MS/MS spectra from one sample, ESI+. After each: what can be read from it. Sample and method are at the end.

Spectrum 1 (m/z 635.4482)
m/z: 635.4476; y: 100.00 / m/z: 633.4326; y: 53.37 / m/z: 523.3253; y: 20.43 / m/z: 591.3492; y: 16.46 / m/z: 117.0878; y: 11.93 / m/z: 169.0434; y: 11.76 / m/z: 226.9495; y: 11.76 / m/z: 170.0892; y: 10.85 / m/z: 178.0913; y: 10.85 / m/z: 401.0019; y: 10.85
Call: Formula: undetermined. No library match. RT = 652 s

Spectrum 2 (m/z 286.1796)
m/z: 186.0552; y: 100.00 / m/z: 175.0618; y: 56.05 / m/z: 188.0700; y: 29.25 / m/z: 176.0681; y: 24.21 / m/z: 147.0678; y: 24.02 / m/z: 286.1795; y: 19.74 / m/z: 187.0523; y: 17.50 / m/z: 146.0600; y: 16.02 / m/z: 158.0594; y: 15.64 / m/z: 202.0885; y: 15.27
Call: Likely formula C18H23NO2 ([M+H]+, ion C18H24NO2+). RT = 658 s.
Possible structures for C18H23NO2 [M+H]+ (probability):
1-hydroxy-2-(non-1-en-1-yl)quinolin-4-one, CCCCCCCC=Cc1cc(=O)c2ccccc2n1O 0.13
3-(3-cyclohexylpropyl)-4-hydroxy-1H-quinolin-2-one, O=c1[nH]c2ccccc2c(O)c1CCCC1CCCCC1 0.05
1-hydroxy-2-[(E)-non-2-enyl]quinolin-4-one, CCCCCCC=CCc1cc(=O)c2ccccc2n1O 0.03
not listed 0.79
Annotated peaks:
286.1795: C18H24NO2+ (precursor)
188.0700: C11H10NO2+ (loss of C7H14)
186.0552: C11H8NO2+
158.0594: C10H8NO+
146.0600: C9H8NO+

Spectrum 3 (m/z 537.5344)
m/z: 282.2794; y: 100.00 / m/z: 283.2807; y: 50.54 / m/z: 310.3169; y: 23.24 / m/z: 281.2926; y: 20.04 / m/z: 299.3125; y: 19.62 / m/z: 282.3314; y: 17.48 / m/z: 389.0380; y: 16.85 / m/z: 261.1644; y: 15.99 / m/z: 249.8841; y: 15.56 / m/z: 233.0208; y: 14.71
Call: Tentative composition C34H69N2O2+. A better scan would help confirm this. Much of the strong signal is not assigned to this ion. RT = 661 s

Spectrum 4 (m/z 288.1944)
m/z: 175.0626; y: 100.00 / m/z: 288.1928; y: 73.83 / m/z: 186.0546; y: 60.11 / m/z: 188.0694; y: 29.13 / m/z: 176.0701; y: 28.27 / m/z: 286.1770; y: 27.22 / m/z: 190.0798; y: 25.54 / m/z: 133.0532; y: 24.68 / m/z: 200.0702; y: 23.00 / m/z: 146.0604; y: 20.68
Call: Tentative composition C18H26NO2+. RT = 663 s

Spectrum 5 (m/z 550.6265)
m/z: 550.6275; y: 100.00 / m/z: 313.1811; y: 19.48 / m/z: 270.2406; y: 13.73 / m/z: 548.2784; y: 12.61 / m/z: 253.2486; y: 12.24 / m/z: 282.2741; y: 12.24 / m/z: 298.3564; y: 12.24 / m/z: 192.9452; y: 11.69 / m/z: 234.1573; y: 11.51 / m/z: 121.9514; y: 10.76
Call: Tentative composition C38H80N+. A better scan would help confirm this. Much of the strong signal is not assigned to this ion. RT = 665 s

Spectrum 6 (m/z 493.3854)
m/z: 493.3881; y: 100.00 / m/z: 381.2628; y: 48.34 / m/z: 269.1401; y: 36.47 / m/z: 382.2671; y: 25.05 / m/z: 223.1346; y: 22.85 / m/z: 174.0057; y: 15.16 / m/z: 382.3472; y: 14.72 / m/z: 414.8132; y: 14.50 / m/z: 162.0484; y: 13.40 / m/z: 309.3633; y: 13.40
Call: Tentative composition C28H54NaO5+. A better scan would help confirm this. RT = 684 s

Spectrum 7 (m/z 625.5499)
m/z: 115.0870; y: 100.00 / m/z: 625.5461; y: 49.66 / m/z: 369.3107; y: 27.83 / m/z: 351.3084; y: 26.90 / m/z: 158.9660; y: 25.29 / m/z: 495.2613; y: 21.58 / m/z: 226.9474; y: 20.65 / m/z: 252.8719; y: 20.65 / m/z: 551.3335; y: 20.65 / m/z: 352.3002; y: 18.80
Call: Tentative composition C37H73N2O5+. RT = 697 s

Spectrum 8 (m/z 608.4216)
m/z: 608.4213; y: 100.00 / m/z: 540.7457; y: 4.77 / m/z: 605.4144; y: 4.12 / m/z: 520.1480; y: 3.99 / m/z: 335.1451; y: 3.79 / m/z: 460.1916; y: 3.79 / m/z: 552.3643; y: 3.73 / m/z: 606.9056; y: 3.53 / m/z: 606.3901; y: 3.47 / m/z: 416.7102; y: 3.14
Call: Tentative composition C36H60NNaO3P+. Another ion of the same compound would help confirm this. RT = 705 s

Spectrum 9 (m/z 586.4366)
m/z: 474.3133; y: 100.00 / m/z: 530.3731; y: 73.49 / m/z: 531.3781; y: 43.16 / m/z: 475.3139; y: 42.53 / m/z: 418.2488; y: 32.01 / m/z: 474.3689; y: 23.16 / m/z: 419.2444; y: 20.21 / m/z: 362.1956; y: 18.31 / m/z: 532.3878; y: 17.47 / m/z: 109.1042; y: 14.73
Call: Tentative composition C38H56N3O2+. RT = 706 s.
Annotated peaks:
532.3878: C34H50N3O2+ (loss of C4H6)
530.3731: C34H48N3O2+ (loss of C4H8)
474.3689: C33H48NO+
474.3133: C30H40N3O2+
418.2488: C26H32N3O2+

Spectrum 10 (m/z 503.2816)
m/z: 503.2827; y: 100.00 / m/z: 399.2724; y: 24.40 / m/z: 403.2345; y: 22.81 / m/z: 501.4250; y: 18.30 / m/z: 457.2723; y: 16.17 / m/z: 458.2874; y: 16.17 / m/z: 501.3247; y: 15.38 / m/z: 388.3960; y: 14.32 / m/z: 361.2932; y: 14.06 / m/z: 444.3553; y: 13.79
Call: Mass differences fit CH2O2 to 457.2723. Formula: undetermined. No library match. RT = 706 s

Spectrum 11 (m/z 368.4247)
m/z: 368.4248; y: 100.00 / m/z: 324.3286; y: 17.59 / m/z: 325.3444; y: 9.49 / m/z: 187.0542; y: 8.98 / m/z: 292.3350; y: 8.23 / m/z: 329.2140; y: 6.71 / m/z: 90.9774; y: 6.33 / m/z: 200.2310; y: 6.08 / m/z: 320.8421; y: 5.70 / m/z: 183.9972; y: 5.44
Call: Tentative composition C25H54N+. A better scan would help confirm this. RT = 719 s

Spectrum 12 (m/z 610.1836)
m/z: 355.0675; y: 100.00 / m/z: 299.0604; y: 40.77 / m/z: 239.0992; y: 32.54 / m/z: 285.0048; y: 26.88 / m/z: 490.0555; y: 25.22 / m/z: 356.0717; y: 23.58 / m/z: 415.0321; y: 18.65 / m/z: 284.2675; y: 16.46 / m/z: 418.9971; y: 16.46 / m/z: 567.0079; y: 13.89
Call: Likely siloxane background ion. A better scan would help confirm this. RT = 754 s

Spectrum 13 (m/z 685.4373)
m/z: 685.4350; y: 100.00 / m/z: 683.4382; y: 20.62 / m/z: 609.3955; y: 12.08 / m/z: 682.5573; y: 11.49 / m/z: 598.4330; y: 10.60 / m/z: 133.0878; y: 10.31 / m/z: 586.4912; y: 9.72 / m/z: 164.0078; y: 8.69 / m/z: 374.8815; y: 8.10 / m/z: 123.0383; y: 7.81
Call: Composition C42H63NaO4P+; not identified further. Another ion of the same compound would help confirm this. RT = 773 s

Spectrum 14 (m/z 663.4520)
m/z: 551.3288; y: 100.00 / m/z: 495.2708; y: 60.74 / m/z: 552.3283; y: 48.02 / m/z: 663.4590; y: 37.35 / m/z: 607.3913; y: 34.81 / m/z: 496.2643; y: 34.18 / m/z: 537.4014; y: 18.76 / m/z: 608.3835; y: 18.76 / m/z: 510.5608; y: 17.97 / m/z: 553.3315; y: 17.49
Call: Composition C42H64O4P+; not identified further. RT = 776 s

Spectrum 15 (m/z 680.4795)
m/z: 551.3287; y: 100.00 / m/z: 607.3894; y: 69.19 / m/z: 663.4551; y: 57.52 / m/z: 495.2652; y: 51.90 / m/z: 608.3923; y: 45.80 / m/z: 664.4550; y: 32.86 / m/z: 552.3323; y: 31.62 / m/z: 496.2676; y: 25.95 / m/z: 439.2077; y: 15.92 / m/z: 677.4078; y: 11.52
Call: Likely Tris(2,4-di-tert-butylphenyl)phosphate, CC(C)(C)c1ccc(OP(=O)(Oc2ccc(C(C)(C)C)cc2C(C)(C)C)Oc2ccc(C(C)(C)C)cc2C(C)(C)C)c(C(C)(C)C)c1 or a close isomer (C42H63O4P, [M+NH4]+). Class: Organic phosphoric acids and derivatives. RT = 777 s.
Possible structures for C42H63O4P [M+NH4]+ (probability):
Tris(2,4-di-tert-butylphenyl)phosphate, CC(C)(C)c1ccc(OP(=O)(Oc2ccc(C(C)(C)C)cc2C(C)(C)C)Oc2ccc(C(C)(C)C)cc2C(C)(C)C)c(C(C)(C)C)c1 0.36
not listed 0.64
Annotated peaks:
663.4551: C42H64O4P+ (loss of NH3)
607.3894: C38H56O4P+ (loss of C4H11N)
551.3287: C34H48O4P+
495.2652: C30H40O4P+

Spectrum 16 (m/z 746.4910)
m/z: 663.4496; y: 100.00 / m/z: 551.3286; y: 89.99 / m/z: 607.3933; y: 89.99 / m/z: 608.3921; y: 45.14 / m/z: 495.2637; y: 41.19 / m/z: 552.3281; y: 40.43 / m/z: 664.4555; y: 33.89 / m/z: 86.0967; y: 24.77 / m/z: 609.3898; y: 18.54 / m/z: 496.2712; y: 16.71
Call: By mass alone: 86.0967 C5H12N+. Formula: undetermined. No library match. RT = 777 s

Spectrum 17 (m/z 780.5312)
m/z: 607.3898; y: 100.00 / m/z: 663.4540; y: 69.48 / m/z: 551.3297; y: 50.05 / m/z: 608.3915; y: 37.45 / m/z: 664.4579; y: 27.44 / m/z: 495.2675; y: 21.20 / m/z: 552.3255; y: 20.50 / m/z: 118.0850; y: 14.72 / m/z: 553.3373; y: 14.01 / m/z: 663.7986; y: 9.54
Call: By mass alone: 118.0850 C5H12NO2+. Formula: undetermined. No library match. RT = 778 s

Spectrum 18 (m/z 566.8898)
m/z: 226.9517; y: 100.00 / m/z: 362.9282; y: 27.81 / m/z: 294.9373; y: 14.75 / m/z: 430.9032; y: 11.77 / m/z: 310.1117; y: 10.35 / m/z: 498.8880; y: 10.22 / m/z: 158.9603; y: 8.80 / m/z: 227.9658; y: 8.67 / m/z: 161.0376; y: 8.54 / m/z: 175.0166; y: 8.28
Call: Likely inorganic or metal-containing ion. A better scan would help confirm this. RT = 790 s

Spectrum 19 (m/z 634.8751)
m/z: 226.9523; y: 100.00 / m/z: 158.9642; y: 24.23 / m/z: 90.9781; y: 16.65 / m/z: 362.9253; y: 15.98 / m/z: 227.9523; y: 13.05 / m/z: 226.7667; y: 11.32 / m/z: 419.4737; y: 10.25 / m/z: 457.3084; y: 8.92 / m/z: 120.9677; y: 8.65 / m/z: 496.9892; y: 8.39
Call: Likely inorganic or metal-containing ion. A better scan would help confirm this. RT = 794 s

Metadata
Source given for the study: Homo sapiens
Instrument: maXis
Preparation in this study: Isolates grown on Todd Hewitt agar plates, extracted and analyzed by LC-MS on a maXis qTOF.
Material: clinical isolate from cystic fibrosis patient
Medium: Todd Hewitt agar
Title: CF Strains Todd Hewitt Agar
MassIVE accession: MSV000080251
